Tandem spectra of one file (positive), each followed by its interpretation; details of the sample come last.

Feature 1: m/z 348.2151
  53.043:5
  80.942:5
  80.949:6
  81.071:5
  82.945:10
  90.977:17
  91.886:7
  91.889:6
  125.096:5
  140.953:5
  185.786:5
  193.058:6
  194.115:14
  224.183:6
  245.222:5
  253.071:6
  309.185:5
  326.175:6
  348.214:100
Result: Best ion formula, uncertain: C18H31NNaO4+. A better scan would help confirm this. Observed at 253 s.

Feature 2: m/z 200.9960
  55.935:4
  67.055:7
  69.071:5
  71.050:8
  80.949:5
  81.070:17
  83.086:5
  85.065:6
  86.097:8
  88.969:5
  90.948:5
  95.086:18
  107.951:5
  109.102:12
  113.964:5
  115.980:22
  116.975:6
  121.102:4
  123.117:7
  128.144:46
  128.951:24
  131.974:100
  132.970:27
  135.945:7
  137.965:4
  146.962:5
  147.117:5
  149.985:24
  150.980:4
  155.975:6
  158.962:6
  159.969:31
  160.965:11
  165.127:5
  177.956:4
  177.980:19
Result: Reads as inorganic or metal-containing ion. Observed at 253 s.

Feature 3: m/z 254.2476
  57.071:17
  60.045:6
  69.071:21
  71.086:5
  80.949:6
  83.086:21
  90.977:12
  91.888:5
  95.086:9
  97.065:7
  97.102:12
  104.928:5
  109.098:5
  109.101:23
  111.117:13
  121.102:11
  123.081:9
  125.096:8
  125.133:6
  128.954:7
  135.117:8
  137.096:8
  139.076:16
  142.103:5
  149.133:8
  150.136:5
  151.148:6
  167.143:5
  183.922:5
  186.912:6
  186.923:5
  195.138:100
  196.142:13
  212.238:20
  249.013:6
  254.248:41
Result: The ion is C16H32NO+. Observed at 253 s.

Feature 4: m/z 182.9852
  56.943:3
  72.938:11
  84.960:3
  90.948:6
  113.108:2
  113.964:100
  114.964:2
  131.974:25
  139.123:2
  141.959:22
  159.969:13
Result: Reads as inorganic or metal-containing ion. Observed at 254 s.

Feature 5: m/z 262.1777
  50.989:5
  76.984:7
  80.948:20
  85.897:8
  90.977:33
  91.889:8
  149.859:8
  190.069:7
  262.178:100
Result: The ion is C14H25NNaO2+. Another ion of the same compound would help confirm this. Observed at 255 s.

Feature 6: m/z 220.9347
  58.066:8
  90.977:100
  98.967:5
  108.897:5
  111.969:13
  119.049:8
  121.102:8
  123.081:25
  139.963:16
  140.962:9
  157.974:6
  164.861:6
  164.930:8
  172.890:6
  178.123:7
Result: Reads as inorganic or metal-containing ion. Observed at 255 s.

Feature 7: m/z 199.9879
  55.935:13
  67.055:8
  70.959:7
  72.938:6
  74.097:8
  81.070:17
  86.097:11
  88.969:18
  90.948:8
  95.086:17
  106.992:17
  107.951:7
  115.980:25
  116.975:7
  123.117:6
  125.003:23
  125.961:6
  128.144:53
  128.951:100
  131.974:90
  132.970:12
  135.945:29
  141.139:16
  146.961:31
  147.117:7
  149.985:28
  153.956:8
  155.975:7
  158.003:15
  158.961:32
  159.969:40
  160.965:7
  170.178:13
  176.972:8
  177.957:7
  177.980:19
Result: Reads as inorganic or metal-containing ion. Observed at 257 s.

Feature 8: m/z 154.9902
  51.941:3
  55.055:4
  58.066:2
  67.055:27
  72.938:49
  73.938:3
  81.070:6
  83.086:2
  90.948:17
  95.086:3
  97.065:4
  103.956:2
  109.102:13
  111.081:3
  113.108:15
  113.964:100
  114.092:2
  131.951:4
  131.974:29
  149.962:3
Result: Likely iron adduct ion: FeC4H7N2O+. Observed at 258 s.

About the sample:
Instrument: Q Exactive
Study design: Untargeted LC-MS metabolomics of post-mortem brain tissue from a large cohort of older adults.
This injection: run type: blank
Project: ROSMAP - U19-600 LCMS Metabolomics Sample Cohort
